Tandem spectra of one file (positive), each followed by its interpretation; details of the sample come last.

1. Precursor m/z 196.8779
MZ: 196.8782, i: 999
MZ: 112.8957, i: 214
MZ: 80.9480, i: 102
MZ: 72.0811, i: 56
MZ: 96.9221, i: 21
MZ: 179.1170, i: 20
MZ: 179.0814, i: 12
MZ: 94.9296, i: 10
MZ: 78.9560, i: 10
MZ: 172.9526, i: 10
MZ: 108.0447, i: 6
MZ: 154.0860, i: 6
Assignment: Reads as inorganic or metal-containing ion. Confidence 0.65. RT = 0.3 min

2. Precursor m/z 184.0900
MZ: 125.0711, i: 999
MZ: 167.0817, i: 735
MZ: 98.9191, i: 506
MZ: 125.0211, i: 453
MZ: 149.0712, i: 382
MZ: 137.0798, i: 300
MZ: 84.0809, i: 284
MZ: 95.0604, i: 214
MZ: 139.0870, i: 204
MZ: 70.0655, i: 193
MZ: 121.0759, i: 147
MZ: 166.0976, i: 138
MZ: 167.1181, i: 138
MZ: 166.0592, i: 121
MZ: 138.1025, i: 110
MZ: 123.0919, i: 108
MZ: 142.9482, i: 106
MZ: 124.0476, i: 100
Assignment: By mass alone: 138.1025 C7H12N3+, 123.0919 C7H11N2+, 121.0759 C7H9N2+, 95.0604 C5H7N2+, 84.0809 C5H10N+, 70.0655 C4H8N+. No formula scored well. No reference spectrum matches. RT = 0.3 min

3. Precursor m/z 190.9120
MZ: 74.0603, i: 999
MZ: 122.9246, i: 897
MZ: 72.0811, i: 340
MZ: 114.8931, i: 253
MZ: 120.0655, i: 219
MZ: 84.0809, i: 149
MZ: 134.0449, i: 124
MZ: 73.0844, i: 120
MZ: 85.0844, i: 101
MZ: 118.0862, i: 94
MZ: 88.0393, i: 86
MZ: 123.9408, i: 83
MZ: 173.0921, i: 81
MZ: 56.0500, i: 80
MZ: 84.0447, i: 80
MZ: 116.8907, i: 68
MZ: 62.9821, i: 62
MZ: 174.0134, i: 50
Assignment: No formula scored well. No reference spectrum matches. RT = 0.3 min

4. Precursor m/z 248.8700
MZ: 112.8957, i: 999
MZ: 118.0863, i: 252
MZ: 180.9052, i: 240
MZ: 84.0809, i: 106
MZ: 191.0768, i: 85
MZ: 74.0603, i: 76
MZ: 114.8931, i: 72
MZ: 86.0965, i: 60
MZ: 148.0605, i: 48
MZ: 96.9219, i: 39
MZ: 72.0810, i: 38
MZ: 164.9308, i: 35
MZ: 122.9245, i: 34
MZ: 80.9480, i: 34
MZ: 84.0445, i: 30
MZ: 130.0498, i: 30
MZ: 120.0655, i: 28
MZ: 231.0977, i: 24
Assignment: Reads as inorganic or metal-containing ion. Confidence 0.80. RT = 0.3 min

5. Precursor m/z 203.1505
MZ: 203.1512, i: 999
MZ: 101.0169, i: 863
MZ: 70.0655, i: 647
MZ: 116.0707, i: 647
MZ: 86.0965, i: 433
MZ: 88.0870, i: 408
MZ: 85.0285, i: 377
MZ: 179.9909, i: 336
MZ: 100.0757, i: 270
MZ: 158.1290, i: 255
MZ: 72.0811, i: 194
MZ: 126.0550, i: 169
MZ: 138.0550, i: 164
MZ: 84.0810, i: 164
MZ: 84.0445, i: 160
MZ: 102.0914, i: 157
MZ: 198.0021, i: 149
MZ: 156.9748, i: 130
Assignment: Ion C8H19N4O2+, likely [M+H]+ of C8H18N4O2; structure open. Likely class: Carboxylic acids and derivatives. Confidence 0.93. RT = 0.3 min.
Fragment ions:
  203.1512: C8H19N4O2+ (precursor)
  158.1290: C7H16N3O+ (loss of CH3NO)
  116.0707: C5H10NO2+ (loss of C3H9N3)
  102.0914: C5H12NO+
  100.0757: C5H10NO+
  88.0870: C3H10N3+
  86.0965: C5H12N+
  85.0285: C4H5O2+
  84.0810: C5H10N+
  84.0445: C4H6NO+
  72.0811: C4H10N+
  70.0655: C4H8N+
Candidates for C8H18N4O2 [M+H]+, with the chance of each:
  Symmetric dimethylarginine, CN=C(NC)NCCCC(N)C(=O)O: 0.28
  something else: 0.72

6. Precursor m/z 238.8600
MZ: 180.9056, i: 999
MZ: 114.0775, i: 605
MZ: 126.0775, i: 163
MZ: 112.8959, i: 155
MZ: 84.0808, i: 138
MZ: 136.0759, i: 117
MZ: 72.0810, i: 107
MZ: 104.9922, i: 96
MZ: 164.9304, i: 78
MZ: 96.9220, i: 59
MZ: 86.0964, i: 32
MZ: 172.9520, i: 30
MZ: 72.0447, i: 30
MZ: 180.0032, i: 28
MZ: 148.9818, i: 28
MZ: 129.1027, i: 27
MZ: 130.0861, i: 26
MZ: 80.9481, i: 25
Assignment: No formula scored well. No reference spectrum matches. RT = 0.3 min

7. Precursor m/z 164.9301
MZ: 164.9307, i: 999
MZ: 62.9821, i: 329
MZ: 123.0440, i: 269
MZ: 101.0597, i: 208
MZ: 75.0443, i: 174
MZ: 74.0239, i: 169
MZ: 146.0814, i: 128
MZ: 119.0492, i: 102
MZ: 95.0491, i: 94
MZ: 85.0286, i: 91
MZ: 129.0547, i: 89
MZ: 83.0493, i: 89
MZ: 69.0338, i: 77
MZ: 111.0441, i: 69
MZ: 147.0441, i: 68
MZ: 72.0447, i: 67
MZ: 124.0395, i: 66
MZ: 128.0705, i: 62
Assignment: No formula scored well. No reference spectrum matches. RT = 0.3 min

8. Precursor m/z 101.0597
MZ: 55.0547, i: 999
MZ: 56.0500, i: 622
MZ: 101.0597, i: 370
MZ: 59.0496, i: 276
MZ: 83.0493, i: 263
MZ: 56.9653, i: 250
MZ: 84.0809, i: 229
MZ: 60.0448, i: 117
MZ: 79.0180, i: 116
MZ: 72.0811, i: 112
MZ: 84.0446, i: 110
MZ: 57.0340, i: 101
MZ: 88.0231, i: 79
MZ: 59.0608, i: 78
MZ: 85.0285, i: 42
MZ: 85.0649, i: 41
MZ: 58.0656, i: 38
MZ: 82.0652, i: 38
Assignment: Precursor loses H2O to 83.0493, C2H2O to 59.0496, CH2O2 to 55.0547. By mass alone: 83.0493 C5H7O+, 60.0448 C2H6NO+, 59.0608 C2H7N2+, 59.0496 C3H7O+, 57.0340 C3H5O+, 56.0500 C3H6N+, 55.0547 C4H7+. No formula scored well. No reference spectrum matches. RT = 0.3 min

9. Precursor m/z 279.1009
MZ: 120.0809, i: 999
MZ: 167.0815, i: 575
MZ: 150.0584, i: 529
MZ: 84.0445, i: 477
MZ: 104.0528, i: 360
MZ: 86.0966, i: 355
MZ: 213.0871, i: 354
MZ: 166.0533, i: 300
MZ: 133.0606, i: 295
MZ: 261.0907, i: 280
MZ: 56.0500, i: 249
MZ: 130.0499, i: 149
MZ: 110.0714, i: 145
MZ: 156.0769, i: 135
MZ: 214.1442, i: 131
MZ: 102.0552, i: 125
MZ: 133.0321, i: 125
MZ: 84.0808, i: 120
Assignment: Tentatively Glu-Met, CSCCC(NC(=O)C(N)CCC(=O)O)C(=O)O or a related isomer (C10H18N2O5S, [M+H]+). Likely class: Carboxylic acids and derivatives. Confidence 0.54. RT = 0.4 min.
Fragment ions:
  261.0907: C10H17N2O4S+ (loss of H2O)
  213.0871: C9H13N2O4+ (loss of CH6OS)
  167.0815: C8H11N2O2+
  166.0533: C5H12NO3S+
  150.0584: C5H12NO2S+
  133.0606: C4H9N2O3+
  133.0321: C5H9O2S+
  130.0499: C5H8NO3+
  120.0809: C8H10N+
  104.0528: C4H10NS+
  102.0552: C4H8NO2+
  86.0966: C5H12N+
  84.0808: C5H10N+
  84.0445: C4H6NO+
  56.0500: C3H6N+
Candidates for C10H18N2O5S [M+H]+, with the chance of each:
  Glu-Met, CSCCC(NC(=O)C(N)CCC(=O)O)C(=O)O: 0.54
  something else: 0.46

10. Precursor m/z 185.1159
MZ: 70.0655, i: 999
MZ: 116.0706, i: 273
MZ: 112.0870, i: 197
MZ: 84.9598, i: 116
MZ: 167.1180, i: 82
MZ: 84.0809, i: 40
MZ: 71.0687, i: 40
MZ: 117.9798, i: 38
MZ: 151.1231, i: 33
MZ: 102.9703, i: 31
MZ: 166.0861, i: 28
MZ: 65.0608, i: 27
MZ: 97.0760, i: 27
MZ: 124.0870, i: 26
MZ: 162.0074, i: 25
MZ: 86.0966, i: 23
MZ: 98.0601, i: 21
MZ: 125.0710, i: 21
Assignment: By mass alone: 116.0706 C5H10NO2+, 112.0870 C5H10N3+. No formula scored well. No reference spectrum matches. RT = 0.4 min

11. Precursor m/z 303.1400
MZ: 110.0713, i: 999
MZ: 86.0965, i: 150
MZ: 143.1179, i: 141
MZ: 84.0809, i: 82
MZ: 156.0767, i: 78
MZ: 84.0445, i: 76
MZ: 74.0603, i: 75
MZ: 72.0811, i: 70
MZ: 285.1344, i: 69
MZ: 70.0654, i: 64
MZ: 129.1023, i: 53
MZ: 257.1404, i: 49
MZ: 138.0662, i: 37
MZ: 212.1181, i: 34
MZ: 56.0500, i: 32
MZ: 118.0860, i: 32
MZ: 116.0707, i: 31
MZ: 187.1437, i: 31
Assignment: By mass alone: 156.0767 C6H10N3O2+, 110.0713 C5H8N3+, 86.0965 C5H12N+, 84.0809 C5H10N+, 84.0445 C4H6NO+, 74.0603 C3H8NO+, 72.0811 C4H10N+, 70.0654 C4H8N+. No formula scored well. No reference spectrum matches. RT = 0.4 min

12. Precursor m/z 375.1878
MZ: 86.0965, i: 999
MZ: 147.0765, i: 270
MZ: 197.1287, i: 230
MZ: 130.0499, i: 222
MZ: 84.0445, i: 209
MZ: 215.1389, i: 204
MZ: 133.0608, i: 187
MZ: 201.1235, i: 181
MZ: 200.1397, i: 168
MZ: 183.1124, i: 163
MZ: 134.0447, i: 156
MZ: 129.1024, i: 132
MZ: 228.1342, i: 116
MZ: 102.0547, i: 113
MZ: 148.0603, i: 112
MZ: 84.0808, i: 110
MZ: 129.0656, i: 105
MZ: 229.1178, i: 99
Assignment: Tentatively Leu-Asp-Gln, CC(C)CC(N)C(=O)NC(CC(=O)O)C(=O)NC(CCC(N)=O)C(=O)O or a related isomer (C15H26N4O7, [M+H]+). Likely class: Polypeptides. Confidence 0.52. RT = 0.4 min.
Fragment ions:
  229.1178: C10H17N2O4+
  228.1342: C10H18N3O3+
  215.1389: C10H19N2O3+
  201.1235: C9H17N2O3+
  200.1397: C9H18N3O2+
  197.1287: C10H17N2O2+
  183.1124: C9H15N2O2+
  148.0603: C5H10NO4+
  147.0765: C5H11N2O3+
  134.0447: C4H8NO4+
  133.0608: C4H9N2O3+
  130.0499: C5H8NO3+
  129.1024: C6H13N2O+
  129.0656: C5H9N2O2+
  102.0547: C4H8NO2+
  86.0965: C5H12N+
  84.0808: C5H10N+
  84.0445: C4H6NO+
Candidates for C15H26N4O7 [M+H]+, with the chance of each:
  Leu-Asp-Gln, CC(C)CC(N)C(=O)NC(CC(=O)O)C(=O)NC(CCC(N)=O)C(=O)O: 0.16
  something else: 0.84

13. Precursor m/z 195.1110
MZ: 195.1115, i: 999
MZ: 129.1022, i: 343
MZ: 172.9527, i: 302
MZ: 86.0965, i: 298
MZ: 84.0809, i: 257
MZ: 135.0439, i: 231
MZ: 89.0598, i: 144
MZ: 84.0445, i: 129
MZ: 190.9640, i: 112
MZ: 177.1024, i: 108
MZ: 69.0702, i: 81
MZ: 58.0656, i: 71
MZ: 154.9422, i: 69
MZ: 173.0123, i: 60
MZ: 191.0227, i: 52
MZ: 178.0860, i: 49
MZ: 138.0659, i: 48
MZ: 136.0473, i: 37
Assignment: By mass alone: 138.0659 C6H8N3O+, 129.1022 C6H13N2O+, 89.0598 C4H9O2+, 86.0965 C5H12N+, 84.0809 C5H10N+, 84.0445 C4H6NO+, 69.0702 C5H9+, 58.0656 C3H8N+. No formula scored well. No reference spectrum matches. RT = 0.5 min

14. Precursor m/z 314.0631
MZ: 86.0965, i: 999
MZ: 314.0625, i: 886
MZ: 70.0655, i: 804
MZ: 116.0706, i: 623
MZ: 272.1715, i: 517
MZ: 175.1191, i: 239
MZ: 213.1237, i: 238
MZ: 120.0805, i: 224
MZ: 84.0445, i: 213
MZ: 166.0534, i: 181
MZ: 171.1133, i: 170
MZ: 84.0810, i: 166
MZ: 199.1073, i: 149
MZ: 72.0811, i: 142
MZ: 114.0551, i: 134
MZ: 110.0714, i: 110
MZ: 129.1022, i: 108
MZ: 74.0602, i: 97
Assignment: By mass alone: 120.0805 C8H10N+, 116.0706 C5H10NO2+, 114.0551 C5H8NO2+, 110.0714 C5H8N3+, 86.0965 C5H12N+, 84.0810 C5H10N+, 84.0445 C4H6NO+, 74.0602 C3H8NO+, 72.0811 C4H10N+, 70.0655 C4H8N+. Candidate ion formulas, none certain: C12H16N3O3S2+, score 0.34. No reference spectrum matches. RT = 0.5 min

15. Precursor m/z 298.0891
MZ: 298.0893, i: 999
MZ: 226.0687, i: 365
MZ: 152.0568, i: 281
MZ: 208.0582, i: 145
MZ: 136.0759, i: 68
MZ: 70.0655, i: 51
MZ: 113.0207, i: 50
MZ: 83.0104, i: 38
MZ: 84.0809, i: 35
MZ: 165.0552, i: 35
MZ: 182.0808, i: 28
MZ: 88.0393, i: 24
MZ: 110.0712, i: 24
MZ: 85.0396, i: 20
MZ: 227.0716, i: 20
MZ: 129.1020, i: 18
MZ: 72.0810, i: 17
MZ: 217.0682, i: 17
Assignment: Best ion formula, uncertain: C11H17NNaO7+. This ion alone may not settle the call. Confidence 0.78. RT = 0.5 min.
Fragment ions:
  298.0893: C11H17NNaO7+ (precursor)
  226.0687: C8H13NNaO5+ (loss of C3H4O2)
  217.0682: C7H14NaO6+ (loss of C4H3NO)
  208.0582: C8H11NNaO4+ (loss of C3H6O3)
  182.0808: C9H12NO3+
  165.0552: C9H9O3+
  136.0759: C8H10NO+
  113.0207: C3H6NaO3+
  88.0393: C3H6NO2+
  84.0809: C5H10N+
  83.0104: C2H4NaO2+
  72.0810: C4H10N+
  70.0655: C4H8N+

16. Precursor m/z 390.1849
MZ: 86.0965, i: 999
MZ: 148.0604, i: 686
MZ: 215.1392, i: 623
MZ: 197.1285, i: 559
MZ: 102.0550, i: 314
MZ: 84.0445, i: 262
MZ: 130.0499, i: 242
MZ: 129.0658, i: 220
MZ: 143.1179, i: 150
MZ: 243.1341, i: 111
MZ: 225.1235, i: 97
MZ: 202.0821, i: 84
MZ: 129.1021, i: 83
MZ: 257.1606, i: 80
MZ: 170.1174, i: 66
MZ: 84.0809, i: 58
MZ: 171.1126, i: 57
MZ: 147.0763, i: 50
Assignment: Tentatively Leu-Glu-Glu, CC(C)CC(N)C(=O)NC(CCC(=O)O)C(=O)NC(CCC(=O)O)C(=O)O or a related isomer (C16H27N3O8, [M+H]+). Likely class: Polypeptides. Confidence 0.52. RT = 0.5 min.
Fragment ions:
  243.1341: C11H19N2O4+
  225.1235: C11H17N2O3+
  215.1392: C10H19N2O3+
  202.0821: C7H12N3O4+
  197.1285: C10H17N2O2+
  171.1126: C8H15N2O2+
  170.1174: C9H16NO2+
  148.0604: C5H10NO4+
  147.0763: C5H11N2O3+
  143.1179: C7H15N2O+
  130.0499: C5H8NO3+
  129.1021: C6H13N2O+
  129.0658: C5H9N2O2+
  102.0550: C4H8NO2+
  86.0965: C5H12N+
  84.0809: C5H10N+
  84.0445: C4H6NO+
Candidates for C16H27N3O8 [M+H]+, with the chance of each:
  Leu-Glu-Glu, CC(C)CC(N)C(=O)NC(CCC(=O)O)C(=O)NC(CCC(=O)O)C(=O)O: 0.40
  Ile-Glu-Glu, CCC(C)C(N)C(=O)NC(CCC(=O)O)C(=O)NC(CCC(=O)O)C(=O)O: 0.06
  something else: 0.54

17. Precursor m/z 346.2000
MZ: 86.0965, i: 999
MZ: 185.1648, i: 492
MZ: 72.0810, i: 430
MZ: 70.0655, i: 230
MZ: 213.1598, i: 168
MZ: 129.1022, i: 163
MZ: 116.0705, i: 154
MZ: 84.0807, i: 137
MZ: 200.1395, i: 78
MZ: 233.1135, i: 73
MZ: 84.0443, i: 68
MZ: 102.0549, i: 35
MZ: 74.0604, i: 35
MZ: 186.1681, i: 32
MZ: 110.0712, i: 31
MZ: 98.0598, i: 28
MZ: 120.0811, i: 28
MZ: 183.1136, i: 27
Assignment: Best ion formula, uncertain: C20H28NO4+. This scan alone may not settle the call. Confidence 0.76. RT = 0.5 min.
Fragment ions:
  116.0705: C5H10NO2+
  86.0965: C5H12N+
  84.0807: C5H10N+
  84.0443: C4H6NO+
  72.0810: C4H10N+
  70.0655: C4H8N+

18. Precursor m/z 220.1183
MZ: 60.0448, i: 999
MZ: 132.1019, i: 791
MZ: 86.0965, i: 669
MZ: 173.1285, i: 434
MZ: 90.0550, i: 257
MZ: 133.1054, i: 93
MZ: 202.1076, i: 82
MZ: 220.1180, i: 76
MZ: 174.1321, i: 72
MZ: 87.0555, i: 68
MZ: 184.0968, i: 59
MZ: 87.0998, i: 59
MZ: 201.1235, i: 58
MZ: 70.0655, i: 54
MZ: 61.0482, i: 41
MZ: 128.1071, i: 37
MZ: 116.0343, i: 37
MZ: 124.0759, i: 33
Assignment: Tentatively pantothenic acid, CC(C)(CO)C(O)C(=O)NCCC(=O)O (C9H17NO5, [M+H]+). Confidence 0.59. RT = 0.5 min.
Fragment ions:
  220.1180: C9H18NO5+ (precursor)
  202.1076: C9H16NO4+ (loss of H2O)
  184.0968: C9H14NO3+ (loss of 2 H2O)
  132.1019: C6H14NO2+ (loss of C3H4O3)
  90.0550: C3H8NO2+
  86.0965: C5H12N+
  70.0655: C4H8N+
  60.0448: C2H6NO+
Candidates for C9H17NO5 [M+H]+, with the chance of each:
  pantothenic acid, CC(C)(CO)C(O)C(=O)NCCC(=O)O: 0.59
  something else: 0.41

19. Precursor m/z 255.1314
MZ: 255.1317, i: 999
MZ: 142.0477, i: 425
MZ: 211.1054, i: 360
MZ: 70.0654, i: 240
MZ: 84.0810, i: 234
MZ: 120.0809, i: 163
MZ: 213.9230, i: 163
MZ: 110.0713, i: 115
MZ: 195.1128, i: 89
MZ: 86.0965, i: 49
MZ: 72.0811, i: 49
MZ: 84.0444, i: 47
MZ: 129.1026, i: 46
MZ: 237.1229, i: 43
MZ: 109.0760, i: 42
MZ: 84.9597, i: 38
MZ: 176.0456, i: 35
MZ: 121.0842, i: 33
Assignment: Best ion formula, uncertain: C10H20N2NaO4+. Likely class: Carboxylic acids and derivatives. Confidence 0.53. RT = 0.6 min.
Fragment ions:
  255.1317: C10H20N2NaO4+ (precursor)
  211.1054: C8H16N2NaO3+ (loss of C2H4O)
  195.1128: C10H15N2O2+ (loss of H5NaO2)
  142.0477: C4H9NNaO3+
  129.1026: C6H13N2O+
  120.0809: C8H10N+
  109.0760: C6H9N2+
  86.0965: C5H12N+
  84.0810: C5H10N+
  84.0444: C4H6NO+
  72.0811: C4H10N+
  70.0654: C4H8N+
Candidates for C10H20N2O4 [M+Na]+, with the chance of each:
  Threonylleucine, CC(C)CC(NC(=O)C(N)C(C)O)C(=O)O: 0.07
  Thr-Ile, CCC(C)C(NC(=O)C(N)C(C)O)C(=O)O: 0.03
  something else: 0.90

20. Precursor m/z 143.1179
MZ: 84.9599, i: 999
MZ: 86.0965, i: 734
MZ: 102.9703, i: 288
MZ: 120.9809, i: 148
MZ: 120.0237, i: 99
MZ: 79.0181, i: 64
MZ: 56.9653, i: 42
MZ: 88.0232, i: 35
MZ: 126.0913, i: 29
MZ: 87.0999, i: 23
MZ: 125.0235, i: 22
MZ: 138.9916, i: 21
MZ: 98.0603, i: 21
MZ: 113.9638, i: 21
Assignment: Ion formula C7H15N2O+; adduct and structure open. This scan alone may not settle the call. Some main peaks are unassigned, so the spectrum may be mixed. RT = 0.6 min

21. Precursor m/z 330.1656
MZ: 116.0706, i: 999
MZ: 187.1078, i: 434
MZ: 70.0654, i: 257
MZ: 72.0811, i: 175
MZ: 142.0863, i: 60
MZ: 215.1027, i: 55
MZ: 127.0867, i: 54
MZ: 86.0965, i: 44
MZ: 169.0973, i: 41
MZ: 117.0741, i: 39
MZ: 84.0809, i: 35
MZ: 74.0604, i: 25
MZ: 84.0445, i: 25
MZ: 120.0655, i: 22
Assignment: Tentatively Asp-Val-Pro, CC(C)C(NC(=O)C(N)CC(=O)O)C(=O)N1CCCC1C(=O)O or a related isomer (C14H23N3O6, [M+H]+). Likely class: Carboxylic acids and derivatives. Confidence 0.67. RT = 0.6 min.
Fragment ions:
  215.1027: C9H15N2O4+
  187.1078: C8H15N2O3+
  169.0973: C8H13N2O2+
  142.0863: C7H12NO2+
  127.0867: C6H11N2O+
  116.0706: C5H10NO2+
  86.0965: C5H12N+
  72.0811: C4H10N+
  70.0654: C4H8N+
Candidates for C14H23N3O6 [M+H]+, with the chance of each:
  Asp-Val-Pro, CC(C)C(NC(=O)C(N)CC(=O)O)C(=O)N1CCCC1C(=O)O: 0.67
  something else: 0.33

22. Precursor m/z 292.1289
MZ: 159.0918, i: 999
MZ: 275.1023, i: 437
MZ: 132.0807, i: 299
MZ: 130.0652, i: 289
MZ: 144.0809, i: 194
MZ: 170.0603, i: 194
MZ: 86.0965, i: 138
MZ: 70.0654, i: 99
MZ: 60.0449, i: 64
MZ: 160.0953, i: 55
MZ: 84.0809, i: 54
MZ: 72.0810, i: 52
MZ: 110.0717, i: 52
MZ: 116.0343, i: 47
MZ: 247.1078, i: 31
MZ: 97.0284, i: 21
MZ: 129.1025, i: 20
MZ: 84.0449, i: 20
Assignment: Likely Trp-Ser, NC(Cc1c[nH]c2ccccc12)C(=O)NC(CO)C(=O)O or a close isomer (C14H17N3O4, [M+H]+). Confidence 0.75. RT = 0.6 min.
Fragment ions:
  275.1023: C14H15N2O4+ (loss of NH3)
  170.0603: C11H8NO+
  159.0918: C10H11N2+
  144.0809: C10H10N+
  132.0807: C9H10N+
  130.0652: C9H8N+
  116.0343: C4H6NO3+
  110.0717: C5H8N3+
  86.0965: C5H12N+
  84.0809: C5H10N+
  72.0810: C4H10N+
  70.0654: C4H8N+
  60.0449: C2H6NO+
Candidates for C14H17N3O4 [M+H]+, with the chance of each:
  Trp-Ser, NC(Cc1c[nH]c2ccccc12)C(=O)NC(CO)C(=O)O: 0.75
  something else: 0.25

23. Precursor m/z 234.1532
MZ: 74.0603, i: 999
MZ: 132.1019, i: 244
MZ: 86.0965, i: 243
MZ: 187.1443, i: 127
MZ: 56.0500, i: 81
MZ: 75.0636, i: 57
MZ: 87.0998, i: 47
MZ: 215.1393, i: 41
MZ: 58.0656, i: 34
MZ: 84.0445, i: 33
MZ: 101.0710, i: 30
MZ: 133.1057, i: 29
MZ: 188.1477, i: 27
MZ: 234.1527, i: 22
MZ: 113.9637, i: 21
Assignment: Tentatively Ile-Thr, CCC(C)C(N)C(=O)NC(C(=O)O)C(C)O or a related isomer (C10H20N2O4, [M+H]+). Likely class: Carboxylic acids and derivatives. The selected precursor is its M+1 isotope peak. Confidence 0.50. RT = 0.6 min

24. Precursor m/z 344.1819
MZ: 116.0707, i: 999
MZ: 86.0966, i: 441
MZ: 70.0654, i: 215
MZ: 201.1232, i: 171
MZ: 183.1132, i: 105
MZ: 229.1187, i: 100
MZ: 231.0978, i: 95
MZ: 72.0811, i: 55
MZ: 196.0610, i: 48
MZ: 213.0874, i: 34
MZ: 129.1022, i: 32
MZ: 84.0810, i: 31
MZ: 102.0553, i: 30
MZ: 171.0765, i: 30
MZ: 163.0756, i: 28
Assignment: Tentatively Leu-Asp-Pro, CC(C)CC(N)C(=O)NC(CC(=O)O)C(=O)N1CCCC1C(=O)O or a related isomer (C15H25N3O6, [M+H]+). Likely class: Polypeptides. Confidence 0.52. RT = 0.6 min.
Fragment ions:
  231.0978: C9H15N2O5+
  229.1187: C10H17N2O4+
  201.1232: C9H17N2O3+
  196.0610: C9H10NO4+
  183.1132: C9H15N2O2+
  116.0707: C5H10NO2+
  86.0966: C5H12N+
  72.0811: C4H10N+
  70.0654: C4H8N+
Candidates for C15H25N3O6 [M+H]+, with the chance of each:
  Ile-Asp-Pro, CCC(C)C(N)C(=O)NC(CC(=O)O)C(=O)N1CCCC1C(=O)O: 0.18
  Leu-Asp-Pro, CC(C)CC(N)C(=O)NC(CC(=O)O)C(=O)N1CCCC1C(=O)O: 0.17
  something else: 0.65

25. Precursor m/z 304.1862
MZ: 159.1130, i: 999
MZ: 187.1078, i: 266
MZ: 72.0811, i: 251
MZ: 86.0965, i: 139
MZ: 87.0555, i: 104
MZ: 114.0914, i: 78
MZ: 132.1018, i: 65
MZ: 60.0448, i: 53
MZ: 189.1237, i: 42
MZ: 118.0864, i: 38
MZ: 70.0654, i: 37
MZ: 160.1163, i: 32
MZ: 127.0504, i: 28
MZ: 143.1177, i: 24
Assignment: Tentatively Ser-Val-Val, CC(C)C(NC(=O)C(NC(=O)C(N)CO)C(C)C)C(=O)O or a related isomer (C13H25N3O5, [M+H]+). Confidence 0.66. RT = 0.7 min.
Fragment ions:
  189.1237: C8H17N2O3+
  187.1078: C8H15N2O3+
  159.1130: C7H15N2O2+
  132.1018: C6H14NO2+
  114.0914: C6H12NO+
  87.0555: C3H7N2O+
  86.0965: C5H12N+
  72.0811: C4H10N+
  60.0448: C2H6NO+
Candidates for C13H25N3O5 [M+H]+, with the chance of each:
  Ser-Val-Val, CC(C)C(NC(=O)C(NC(=O)C(N)CO)C(C)C)C(=O)O: 0.66
  something else: 0.34

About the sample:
Organism: Homo sapiens
Instrument: Q Exactive
Preparation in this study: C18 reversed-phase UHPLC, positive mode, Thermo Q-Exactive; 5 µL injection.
Time: waking
Method: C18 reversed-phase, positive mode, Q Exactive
Project: SEED - - part 1 Jan 2018
Repository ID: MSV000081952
